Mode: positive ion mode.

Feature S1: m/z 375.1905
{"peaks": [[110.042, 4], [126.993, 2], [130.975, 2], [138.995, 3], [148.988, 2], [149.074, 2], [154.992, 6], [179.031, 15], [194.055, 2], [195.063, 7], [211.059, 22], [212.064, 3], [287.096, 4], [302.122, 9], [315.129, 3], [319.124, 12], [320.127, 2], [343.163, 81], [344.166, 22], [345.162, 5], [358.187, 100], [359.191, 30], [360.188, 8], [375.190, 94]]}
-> Best ion formula, uncertain: C20H27N2O5+. This ion alone may not settle the call. RT = 278 s

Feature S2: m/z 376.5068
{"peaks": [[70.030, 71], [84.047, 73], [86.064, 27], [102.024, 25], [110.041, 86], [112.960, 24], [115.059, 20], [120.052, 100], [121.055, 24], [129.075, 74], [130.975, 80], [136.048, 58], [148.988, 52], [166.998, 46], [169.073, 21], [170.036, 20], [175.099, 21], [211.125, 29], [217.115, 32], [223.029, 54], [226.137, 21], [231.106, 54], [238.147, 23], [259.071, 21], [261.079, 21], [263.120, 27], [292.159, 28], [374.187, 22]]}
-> Likely inorganic or metal-containing ion. A better scan would help confirm this. RT = 256 s

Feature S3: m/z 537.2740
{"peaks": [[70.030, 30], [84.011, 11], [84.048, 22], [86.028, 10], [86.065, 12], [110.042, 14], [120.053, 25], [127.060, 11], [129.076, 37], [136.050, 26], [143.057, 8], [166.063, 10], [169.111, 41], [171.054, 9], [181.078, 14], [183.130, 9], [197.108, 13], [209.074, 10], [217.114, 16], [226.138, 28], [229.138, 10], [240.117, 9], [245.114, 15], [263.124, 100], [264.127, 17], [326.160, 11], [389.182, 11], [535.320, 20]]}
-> Small ions: 136.050 C6H6N3O+. No confident formula. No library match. RT = 239 s

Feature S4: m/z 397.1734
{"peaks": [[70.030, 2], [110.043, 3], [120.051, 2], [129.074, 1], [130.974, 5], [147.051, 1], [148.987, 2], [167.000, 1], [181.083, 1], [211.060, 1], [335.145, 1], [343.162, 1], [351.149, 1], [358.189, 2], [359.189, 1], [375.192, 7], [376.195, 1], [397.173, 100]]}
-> Best ion formula, uncertain: C20H26N2NaO5+. A better scan would help confirm this. RT = 274 s

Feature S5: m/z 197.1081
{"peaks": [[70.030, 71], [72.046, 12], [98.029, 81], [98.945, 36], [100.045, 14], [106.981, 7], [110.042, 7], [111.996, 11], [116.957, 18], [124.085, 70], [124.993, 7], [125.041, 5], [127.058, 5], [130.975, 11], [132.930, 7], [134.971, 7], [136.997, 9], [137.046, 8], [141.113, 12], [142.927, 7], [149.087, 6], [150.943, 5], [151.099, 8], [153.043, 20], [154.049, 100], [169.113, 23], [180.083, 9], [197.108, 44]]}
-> Neutral losses: CO to 169.113. No confident formula. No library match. RT = 241 s

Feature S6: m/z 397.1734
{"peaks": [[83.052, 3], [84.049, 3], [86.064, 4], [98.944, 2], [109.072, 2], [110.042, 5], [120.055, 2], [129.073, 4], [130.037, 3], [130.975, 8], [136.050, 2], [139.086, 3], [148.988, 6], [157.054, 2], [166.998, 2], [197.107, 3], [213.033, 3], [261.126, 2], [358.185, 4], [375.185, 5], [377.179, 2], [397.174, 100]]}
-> Best ion formula, uncertain: C20H26N2NaO5+. A better scan would help confirm this. RT = 276 s

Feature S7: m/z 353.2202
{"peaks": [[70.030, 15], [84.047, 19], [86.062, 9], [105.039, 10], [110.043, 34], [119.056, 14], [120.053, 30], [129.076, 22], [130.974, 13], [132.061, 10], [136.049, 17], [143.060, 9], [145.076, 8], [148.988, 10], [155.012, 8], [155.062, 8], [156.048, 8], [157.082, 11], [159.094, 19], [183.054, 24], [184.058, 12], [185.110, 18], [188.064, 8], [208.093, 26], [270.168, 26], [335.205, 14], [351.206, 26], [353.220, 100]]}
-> Small ions: 145.076 C9H9N2+, 143.060 C9H7N2+. No confident formula. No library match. RT = 246 s

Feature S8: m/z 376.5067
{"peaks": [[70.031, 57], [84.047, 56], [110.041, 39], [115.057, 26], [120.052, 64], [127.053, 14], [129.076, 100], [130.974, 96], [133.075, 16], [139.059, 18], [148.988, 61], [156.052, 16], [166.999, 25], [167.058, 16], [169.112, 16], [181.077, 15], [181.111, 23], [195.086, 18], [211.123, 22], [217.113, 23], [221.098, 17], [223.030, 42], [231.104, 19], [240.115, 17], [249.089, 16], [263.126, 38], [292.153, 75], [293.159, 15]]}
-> Likely inorganic or metal-containing ion. A better scan would help confirm this. RT = 259 s

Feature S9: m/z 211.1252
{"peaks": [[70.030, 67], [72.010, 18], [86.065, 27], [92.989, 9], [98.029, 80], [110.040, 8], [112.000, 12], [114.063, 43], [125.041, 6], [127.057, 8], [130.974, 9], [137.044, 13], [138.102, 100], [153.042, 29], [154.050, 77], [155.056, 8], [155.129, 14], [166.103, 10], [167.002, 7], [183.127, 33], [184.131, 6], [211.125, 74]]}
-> No confident formula. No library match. RT = 269 s

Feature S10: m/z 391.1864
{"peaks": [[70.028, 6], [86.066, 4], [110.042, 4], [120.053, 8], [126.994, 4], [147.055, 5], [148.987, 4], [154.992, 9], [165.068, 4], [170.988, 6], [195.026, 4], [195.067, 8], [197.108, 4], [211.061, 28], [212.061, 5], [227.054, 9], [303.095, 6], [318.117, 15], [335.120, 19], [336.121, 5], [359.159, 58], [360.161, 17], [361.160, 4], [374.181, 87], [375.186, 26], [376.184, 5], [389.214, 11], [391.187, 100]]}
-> Neutral losses: CH4O to 359.159. Small ions: 70.028 C3H4NO+. No confident formula. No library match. RT = 269 s

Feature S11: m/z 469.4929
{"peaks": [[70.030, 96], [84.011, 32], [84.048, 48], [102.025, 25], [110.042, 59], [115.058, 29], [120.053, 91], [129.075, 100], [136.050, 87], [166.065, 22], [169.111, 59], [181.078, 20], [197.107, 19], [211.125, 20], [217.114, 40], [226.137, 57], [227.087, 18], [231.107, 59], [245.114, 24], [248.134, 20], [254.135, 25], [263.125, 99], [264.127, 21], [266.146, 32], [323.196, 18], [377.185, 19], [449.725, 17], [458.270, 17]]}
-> No confident formula. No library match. RT = 242 s

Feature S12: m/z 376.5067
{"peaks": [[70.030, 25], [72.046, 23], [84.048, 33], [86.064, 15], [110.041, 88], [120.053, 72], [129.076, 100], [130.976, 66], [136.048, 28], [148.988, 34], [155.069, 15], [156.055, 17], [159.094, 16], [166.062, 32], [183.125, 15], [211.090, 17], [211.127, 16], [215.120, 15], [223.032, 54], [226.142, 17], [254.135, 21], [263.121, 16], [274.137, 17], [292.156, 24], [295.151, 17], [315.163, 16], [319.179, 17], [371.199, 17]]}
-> Likely inorganic or metal-containing ion. A better scan would help confirm this. RT = 257 s

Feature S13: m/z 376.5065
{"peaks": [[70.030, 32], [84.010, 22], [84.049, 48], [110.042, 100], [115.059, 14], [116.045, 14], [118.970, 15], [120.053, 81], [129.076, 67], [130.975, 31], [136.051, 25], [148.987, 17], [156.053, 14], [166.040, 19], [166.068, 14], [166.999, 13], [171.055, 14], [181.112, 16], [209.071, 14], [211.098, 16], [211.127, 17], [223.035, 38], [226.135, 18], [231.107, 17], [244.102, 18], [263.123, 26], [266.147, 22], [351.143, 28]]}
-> Likely inorganic or metal-containing ion. A better scan would help confirm this. RT = 254 s

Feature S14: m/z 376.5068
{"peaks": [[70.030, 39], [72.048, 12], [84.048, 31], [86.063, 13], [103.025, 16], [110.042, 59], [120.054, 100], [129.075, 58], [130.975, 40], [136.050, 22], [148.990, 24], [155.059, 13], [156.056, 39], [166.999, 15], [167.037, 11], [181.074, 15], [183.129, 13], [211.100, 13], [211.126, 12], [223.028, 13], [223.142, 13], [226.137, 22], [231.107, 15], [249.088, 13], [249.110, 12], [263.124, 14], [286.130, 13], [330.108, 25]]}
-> Likely inorganic or metal-containing ion. A better scan would help confirm this. RT = 243 s

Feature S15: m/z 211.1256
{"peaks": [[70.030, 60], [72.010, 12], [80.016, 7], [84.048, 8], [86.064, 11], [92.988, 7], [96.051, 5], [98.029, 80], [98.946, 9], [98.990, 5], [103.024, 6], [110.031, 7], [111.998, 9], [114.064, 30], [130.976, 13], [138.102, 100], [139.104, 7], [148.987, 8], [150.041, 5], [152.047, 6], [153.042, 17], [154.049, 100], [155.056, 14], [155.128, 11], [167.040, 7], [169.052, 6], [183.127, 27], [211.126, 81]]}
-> No confident formula. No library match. RT = 272 s

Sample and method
Organism: Propionibacterium sp.
Acquired on: impact HD
This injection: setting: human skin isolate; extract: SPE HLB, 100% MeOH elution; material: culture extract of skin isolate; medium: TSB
Study: Human Skin Microbiome Isolates
